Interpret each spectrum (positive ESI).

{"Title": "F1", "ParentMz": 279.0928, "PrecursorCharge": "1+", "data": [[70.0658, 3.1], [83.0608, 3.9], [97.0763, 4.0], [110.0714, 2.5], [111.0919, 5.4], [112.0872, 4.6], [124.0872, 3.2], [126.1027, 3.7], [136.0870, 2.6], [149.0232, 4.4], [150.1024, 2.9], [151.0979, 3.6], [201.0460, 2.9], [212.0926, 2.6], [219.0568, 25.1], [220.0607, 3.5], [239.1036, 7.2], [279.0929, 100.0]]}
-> Mass differences fit C6H6 to 201.0460. Fragments with one fitting formula: 151.0979 C7H11N4+, 150.1024 C8H12N3+, 136.0870 C7H10N3+, 126.1027 C6H12N3+, 124.0872 C6H10N3+, 112.0872 C5H10N3+, 111.0919 C6H11N2+, 110.0714 C5H8N3+, 97.0763 C5H9N2+, 83.0608 C4H7N2+. Retention time: 459 s.

{"Title": "F2", "ParentMz": 170.0923, "PrecursorCharge": "1+", "data": [[56.0503, 23.0, "C3H6N+"], [58.0659, 17.6, "C3H8N+"], [59.0611, 67.8, "C2H7N2+"], [70.0658, 21.6, "C4H8N+"], [83.0609, 83.4, "C4H7N2+ loss of C3H5NO2"], [84.0813, 18.5, "C5H10N+ loss of C2H2N2O2"], [85.0765, 32.4, "C4H9N2+ loss of C3H3NO2"], [97.0764, 22.4, "C5H9N2+ loss of C2H3NO2"], [98.0716, 26.2, "C4H8N3+ loss of C3H4O2"], [110.0715, 23.3, "C5H8N3+ loss of C2H4O2"], [111.0919, 90.6, "C6H11N2+ loss of CHNO2"], [112.0871, 19.8, "C5H10N3+ loss of C2H2O2"], [113.1075, 23.8], [124.0870, 100.0, "C6H10N3+ loss of CH2O2"], [125.0711, 18.9, "C6H9N2O+ loss of CH3NO"], [126.1026, 26.9, "C6H12N3+ loss of CO2"], [152.1181, 27.2], [154.1338, 17.4]]}
-> C7H12N3O2+; most likely C7H11N3O2 as [M+H]+. No structure assigned. Retention time: 461 s.
Candidates, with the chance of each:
  1-Methyl-L-histidine, Cn1cnc(CC(N)C(=O)O)c1 as [M+H]+ (6%)
  3-methylhistidine, C[n+]1c[nH]cc1CC(N)C(=O)O as [M+H]+ (6%)
  2-(1H-imidazol-5-ylmethylamino)propanoic acid, CC(NCc1cnc[nH]1)C(=O)O as [M+H]+ (4%)
  none of these (84%)

{"Title": "F3", "ParentMz": 156.0765, "PrecursorCharge": "1+", "data": [[59.0611, 8.2, "C2H7N2+ loss of C4H3NO2"], [69.0454, 36.5, "C3H5N2+ loss of C3H5NO2"], [70.0658, 13.2, "C4H8N+ loss of C2H2N2O2"], [72.0814, 14.5, "C4H10N+ loss of C2N2O2"], [83.0609, 5.9, "C4H7N2+ loss of C2H3NO2"], [85.0765, 7.6, "C4H9N2+ loss of C2HNO2"], [87.0558, 19.5, "C3H7N2O+ loss of C3H3NO"], [87.0922, 9.1], [97.0764, 22.4, "C5H9N2+ loss of CHNO2"], [98.0967, 9.6], [110.0715, 100.0, "C5H8N3+ loss of CH2O2"], [111.0919, 17.2], [112.0871, 12.5, "C5H10N3+ loss of CO2"], [113.1075, 6.6], [114.1028, 24.4], [138.1024, 13.1], [139.1228, 6.4], [140.1181, 7.6]]}
-> [M+H]+ of C6H9N3O2; best candidate, uncertain: histidine, NC(Cc1c[nH]cn1)C(=O)O. Retention time: 461 s.
Candidates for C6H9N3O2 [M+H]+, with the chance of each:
  histidine, NC(Cc1c[nH]cn1)C(=O)O (63%)
  none of these (37%)

{"Title": "F4", "ParentMz": 149.0821, "PrecursorCharge": "1+", "data": [[67.0297, 100.0, "C3H3N2+ loss of C4H6N2"], [107.0606, 6.5, "C6H7N2+ loss of CH2N2"], [108.0559, 5.5, "C5H6N3+ loss of C2H3N"], [108.0684, 6.8], [109.0762, 6.8, "C6H9N2+ loss of CN2"], [122.0713, 5.9, "C6H8N3+ loss of HCN"], [149.0821, 14.3, "C7H9N4+ precursor"]]}
-> C7H9N4+; most likely C7H8N4 as [M+H]+. No structure assigned. Retention time: 462 s.
Candidates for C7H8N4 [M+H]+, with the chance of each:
  (2,6-dimethylpyrimidin-4-yl)cyanamide, Cc1cc(NC#N)nc(C)n1 (23%)
  (4,6-Dimethylpyrimidin-2-yl)cyanamide, Cc1cc(C)nc(NC#N)n1 (14%)
  5,7-dimethyl-[1,2,4]triazolo[1,5-a]pyrimidine, Cc1cc(C)n2ncnc2n1 (10%)
  none of these (53%)

{"Title": "F5", "ParentMz": 231.1351, "PrecursorCharge": "1+", "data": [[109.0764, 37.3, "C6H9N2+"], [110.0715, 54.1, "C5H8N3+"], [112.0872, 42.2, "C5H10N3+"], [122.0713, 41.8, "C6H8N3+"], [134.0712, 35.9, "C7H8N3+ loss of C4H7N3"], [136.0868, 45.8, "C7H10N3+ loss of C4H5N3"], [148.0868, 47.6, "C8H10N3+ loss of C3H5N3"], [149.0821, 89.9, "C7H9N4+ loss of C4H6N2"], [150.1025, 32.8, "C8H12N3+ loss of C3H3N3"], [151.0976, 53.1, "C7H11N4+ loss of C4H4N2"], [163.0977, 35.9, "C8H11N4+ loss of C3H4N2"], [173.0824, 30.9, "C9H9N4+ loss of C2H6N2"], [175.0979, 39.0, "C9H11N4+ loss of C2H4N2"], [189.1133, 50.8, "C10H13N4+ loss of CH2N2"], [190.1086, 70.7, "C9H12N5+ loss of C2H3N"], [191.1289, 30.7, "C10H15N4+ loss of CN2"], [216.1244, 28.5], [231.1349, 100.0, "C11H15N6+ precursor"]]}
-> Ion formula probably C11H15N6+. This scan alone may not settle the call. Retention time: 462 s.

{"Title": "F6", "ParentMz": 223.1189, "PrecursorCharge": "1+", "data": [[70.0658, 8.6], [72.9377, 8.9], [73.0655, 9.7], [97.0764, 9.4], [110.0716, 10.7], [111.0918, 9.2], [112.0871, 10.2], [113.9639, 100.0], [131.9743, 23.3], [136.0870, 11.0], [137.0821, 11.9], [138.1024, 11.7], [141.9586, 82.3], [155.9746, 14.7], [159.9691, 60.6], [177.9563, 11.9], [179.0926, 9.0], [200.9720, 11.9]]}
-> Fragments with one fitting formula: 138.1024 C7H12N3+, 137.0821 C6H9N4+, 136.0870 C7H10N3+, 112.0871 C5H10N3+, 111.0918 C6H11N2+, 110.0716 C5H8N3+, 97.0764 C5H9N2+. Retention time: 462 s.

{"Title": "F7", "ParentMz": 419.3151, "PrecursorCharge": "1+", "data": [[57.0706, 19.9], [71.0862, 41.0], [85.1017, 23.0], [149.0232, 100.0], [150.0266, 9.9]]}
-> Fragments with one fitting formula: 149.0232 C8H5O3+, 85.1017 C6H13+. Commonly read as 149.0232 (phthalate), though other structures fit. Retention time: 464 s.

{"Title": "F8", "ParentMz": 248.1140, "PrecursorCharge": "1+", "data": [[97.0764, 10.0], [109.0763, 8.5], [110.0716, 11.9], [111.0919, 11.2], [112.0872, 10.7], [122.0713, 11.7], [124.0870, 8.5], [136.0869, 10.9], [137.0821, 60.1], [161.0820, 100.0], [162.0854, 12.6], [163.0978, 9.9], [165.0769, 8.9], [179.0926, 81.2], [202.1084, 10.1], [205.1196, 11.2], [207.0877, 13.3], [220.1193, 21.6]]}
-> Mass differences fit CO to 220.1193, CH2O2 to 202.1084. Tentative formulas, best first: C11H14N5O2+ (88% of fragment height). If right, neutral C11H13N5O2, [M+H]+. Assuming C11H14N5O2+: peaks explained: 220.1193 C10H14N5O+, 207.0877 C9H11N4O2+, 202.1084 C10H12N5+, 179.0926 C8H11N4O+, 165.0769 C7H9N4O+, 163.0978 C8H11N4+, 161.0820 C8H9N4+, 137.0821 C6H9N4+, 136.0869 C7H10N3+, 124.0870 C6H10N3+, 122.0713 C6H8N3+, 112.0872 C5H10N3+, 111.0919 C6H11N2+, 110.0716 C5H8N3+, 109.0763 C6H9N2+, 97.0764 C5H9N2+. Retention time: 464 s.

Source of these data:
Organism: Homo sapiens
MS platform: Q Exactive
Material: blood plasma
Data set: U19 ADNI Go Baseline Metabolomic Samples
Keywords: plasma
